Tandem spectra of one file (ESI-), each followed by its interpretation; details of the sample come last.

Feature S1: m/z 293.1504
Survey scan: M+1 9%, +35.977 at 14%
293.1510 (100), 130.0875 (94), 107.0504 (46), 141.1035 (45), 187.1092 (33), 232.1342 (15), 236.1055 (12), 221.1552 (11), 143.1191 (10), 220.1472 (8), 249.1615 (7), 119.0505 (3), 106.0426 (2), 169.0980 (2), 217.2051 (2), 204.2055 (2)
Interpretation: Tentatively H-Tyr-Leu-OH, CC(C)CC(NC(=O)C(N)Cc1ccc(O)cc1)C(=O)O or a related isomer (C15H22N2O4, [M-H]-). Confidence 0.54. Retention time: 14.1 min.
Annotated peaks: 293.1510: C15H21N2O4- precursor; 249.1615: C14H21N2O2- (loss of CO2); 236.1055: C13H16O4-•; 232.1342: C14H18NO2- (loss of CH3NO2); 221.1552: C14H21O2- (loss of CN2O2); 187.1092: C8H15N2O3- (loss of C7H6O); 143.1191: C7H15N2O- (loss of C8H6O3); 141.1035: C7H13N2O- (loss of C8H8O3); 130.0875: C6H12NO2- (loss of C9H9NO2); 107.0504: C7H7O- (loss of C8H14N2O3)
Ranked candidates for C15H22N2O4 [M-H]-: H-Tyr-Leu-OH, CC(C)CC(NC(=O)C(N)Cc1ccc(O)cc1)C(=O)O (0.54); H-Tyr-Ile-OH, CCC(C)C(NC(=O)C(N)Cc1ccc(O)cc1)C(=O)O (0.34); something else (0.12)

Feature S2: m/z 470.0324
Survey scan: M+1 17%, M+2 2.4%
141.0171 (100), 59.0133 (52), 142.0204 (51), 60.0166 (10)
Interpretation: Likely magnesium adduct ion: MgC18H15O12Na-. Confidence 0.59. Retention time: 15.9 min.

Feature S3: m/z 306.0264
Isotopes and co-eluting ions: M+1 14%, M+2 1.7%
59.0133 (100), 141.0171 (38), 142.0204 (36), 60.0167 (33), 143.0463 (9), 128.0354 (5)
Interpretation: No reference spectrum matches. No confident formula. Low-mass fragments fit 143.0463 C5H7N2O3-. Retention time: 18.0 min.

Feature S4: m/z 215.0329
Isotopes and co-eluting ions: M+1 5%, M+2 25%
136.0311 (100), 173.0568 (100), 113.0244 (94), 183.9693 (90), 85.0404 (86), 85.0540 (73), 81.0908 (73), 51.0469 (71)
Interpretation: Best ion formula, uncertain: C5H12O7P-. Much of the strong signal is not assigned to this ion. Retention time: 15.8 min.

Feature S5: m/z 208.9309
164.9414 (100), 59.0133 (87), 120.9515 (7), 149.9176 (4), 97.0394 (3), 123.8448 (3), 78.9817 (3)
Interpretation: Reads as inorganic or metal-containing ion. Confidence 0.80. Retention time: 14.1 min.

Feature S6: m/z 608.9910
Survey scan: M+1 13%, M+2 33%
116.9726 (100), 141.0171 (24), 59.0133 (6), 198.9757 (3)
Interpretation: Reads as inorganic or metal-containing ion. Confidence 0.80. Retention time: 16.6 min.

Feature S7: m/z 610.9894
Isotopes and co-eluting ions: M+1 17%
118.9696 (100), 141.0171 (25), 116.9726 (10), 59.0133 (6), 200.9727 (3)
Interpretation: Reads as inorganic or metal-containing ion. Confidence 0.80. Retention time: 15.4 min.

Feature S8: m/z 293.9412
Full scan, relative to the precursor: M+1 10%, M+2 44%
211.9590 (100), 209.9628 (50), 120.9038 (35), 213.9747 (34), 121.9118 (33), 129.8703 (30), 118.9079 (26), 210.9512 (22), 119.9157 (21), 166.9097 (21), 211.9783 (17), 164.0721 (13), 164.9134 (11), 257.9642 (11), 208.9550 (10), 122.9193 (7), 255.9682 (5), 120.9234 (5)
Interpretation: Reads as inorganic or metal-containing ion. Confidence 0.65. Retention time: 14.3 min.

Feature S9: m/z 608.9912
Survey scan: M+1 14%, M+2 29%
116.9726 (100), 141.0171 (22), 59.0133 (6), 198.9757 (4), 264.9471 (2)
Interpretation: Reads as inorganic or metal-containing ion. Confidence 0.80. Retention time: 18.9 min.

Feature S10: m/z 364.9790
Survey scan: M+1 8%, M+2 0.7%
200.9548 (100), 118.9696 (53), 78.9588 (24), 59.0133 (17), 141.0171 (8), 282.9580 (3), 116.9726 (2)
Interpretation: Reads as inorganic or metal-containing ion. Confidence 0.80. Retention time: 18.9 min.

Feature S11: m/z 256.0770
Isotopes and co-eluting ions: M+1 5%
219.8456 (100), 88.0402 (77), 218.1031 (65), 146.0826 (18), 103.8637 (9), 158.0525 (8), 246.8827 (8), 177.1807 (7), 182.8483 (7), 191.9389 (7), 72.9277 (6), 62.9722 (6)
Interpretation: Best ion formula, uncertain: C9H17ClNO5-. The selected precursor is its M+2 isotope peak. Confidence 0.82. Retention time: 12.7 min.

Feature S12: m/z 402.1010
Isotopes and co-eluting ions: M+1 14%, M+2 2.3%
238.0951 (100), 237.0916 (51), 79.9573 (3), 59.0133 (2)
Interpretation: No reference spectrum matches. Formula candidates: C12H24N3O8S2- (score 0.10, explains 88%). Retention time: 16.3 min.

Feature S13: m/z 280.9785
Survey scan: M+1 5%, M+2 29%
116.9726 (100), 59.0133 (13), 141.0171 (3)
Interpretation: Likely salt cluster ion: C6H9O6ClNa3-. Confidence 0.95. Retention time: 18.8 min.

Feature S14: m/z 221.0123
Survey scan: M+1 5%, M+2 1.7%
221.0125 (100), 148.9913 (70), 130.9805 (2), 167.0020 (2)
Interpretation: Reads as metal adduct ion. Confidence 0.58. Retention time: 12.8 min.

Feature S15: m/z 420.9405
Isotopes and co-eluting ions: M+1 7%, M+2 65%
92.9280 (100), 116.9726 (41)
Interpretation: Reads as inorganic or metal-containing ion. Confidence 0.80. Retention time: 15.4 min.

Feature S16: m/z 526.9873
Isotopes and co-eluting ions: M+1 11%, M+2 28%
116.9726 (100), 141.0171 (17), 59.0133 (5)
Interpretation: Reads as inorganic or metal-containing ion. Confidence 0.80. Retention time: 18.8 min.

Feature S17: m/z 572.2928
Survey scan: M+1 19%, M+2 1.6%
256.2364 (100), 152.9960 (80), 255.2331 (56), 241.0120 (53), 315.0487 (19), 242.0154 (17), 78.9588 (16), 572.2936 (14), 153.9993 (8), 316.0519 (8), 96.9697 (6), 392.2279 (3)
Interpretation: Composition C25H48O12P-; not identified further. The selected precursor is its M+1 isotope peak. Confidence 0.98. Retention time: 13.0 min.

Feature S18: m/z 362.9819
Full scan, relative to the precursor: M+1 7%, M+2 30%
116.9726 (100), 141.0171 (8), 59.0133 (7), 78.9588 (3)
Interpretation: Likely salt cluster ion: C8H12O8ClNa4-. Confidence 0.97. Retention time: 18.9 min.

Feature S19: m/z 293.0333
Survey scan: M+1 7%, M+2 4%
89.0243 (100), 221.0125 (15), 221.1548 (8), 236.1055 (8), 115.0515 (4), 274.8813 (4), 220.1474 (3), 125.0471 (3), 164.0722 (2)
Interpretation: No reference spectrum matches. Formula candidates: C13H10ClN2O4- (score 0.28, explains 61%). Low-mass fragments fit 89.0243 C3H5O3-. Often a marker: 89.0243 (lactate); isomers are possible. Retention time: 13.0 min.

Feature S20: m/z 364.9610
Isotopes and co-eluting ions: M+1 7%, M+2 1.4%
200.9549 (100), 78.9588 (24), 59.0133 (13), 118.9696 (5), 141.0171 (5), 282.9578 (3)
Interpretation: Reads as inorganic or metal-containing ion. Confidence 0.80. Retention time: 18.0 min.

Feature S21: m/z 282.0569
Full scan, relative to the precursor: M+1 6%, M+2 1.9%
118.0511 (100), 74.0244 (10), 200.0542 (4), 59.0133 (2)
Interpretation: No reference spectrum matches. No confident formula. Low-mass fragments fit 74.0244 C2H4NO2-. Retention time: 17.3 min.

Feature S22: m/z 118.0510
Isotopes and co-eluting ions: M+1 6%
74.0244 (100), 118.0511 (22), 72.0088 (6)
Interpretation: Likely threonine, CC(O)C(N)C(=O)O (C4H9NO3, [M-H]-). Confidence 0.80. Retention time: 17.2 min.
Annotated peaks: 118.0511: C4H8NO3- precursor; 74.0244: C2H4NO2- glycinate; 72.0088: C2H2NO2- (loss of C2H6O)
Ranked candidates for C4H9NO3 [M-H]-: threonine, CC(O)C(N)C(=O)O (0.80); 1-amino-1,3-dihydroxybutan-2-one, CC(O)C(=O)C(N)O (0.04); something else (0.16)

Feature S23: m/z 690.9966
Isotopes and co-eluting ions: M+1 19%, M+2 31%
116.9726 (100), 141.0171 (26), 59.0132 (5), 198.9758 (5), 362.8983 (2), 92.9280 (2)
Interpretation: Likely salt cluster ion: C16H24O16ClNa8-. Confidence 0.75. Retention time: 18.9 min.

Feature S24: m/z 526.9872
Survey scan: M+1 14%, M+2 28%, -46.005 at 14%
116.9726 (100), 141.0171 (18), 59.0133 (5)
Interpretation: Reads as inorganic or metal-containing ion. Confidence 0.80. Retention time: 16.8 min.

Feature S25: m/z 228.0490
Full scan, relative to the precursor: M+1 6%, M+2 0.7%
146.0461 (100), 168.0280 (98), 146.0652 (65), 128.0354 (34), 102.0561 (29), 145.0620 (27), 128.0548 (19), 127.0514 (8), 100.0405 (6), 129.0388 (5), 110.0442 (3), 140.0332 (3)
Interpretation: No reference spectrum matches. No confident formula. Losses from the precursor: C2H4O2 to 168.0280. Low-mass fragments fit 146.0461 C5H8NO4-, 128.0354 C5H6NO3-, 102.0561 C4H8NO2-, 100.0405 C4H6NO2-. Retention time: 17.7 min.

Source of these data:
Organism: Mus musculus
Instrument: Thermo Exactive Plus Orbitrap
Material: bone marrow-derived macrophages
Genotype: wild type
Time: 9 h
Treatment: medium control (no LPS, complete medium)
Method: HILIC, negative mode
Sample: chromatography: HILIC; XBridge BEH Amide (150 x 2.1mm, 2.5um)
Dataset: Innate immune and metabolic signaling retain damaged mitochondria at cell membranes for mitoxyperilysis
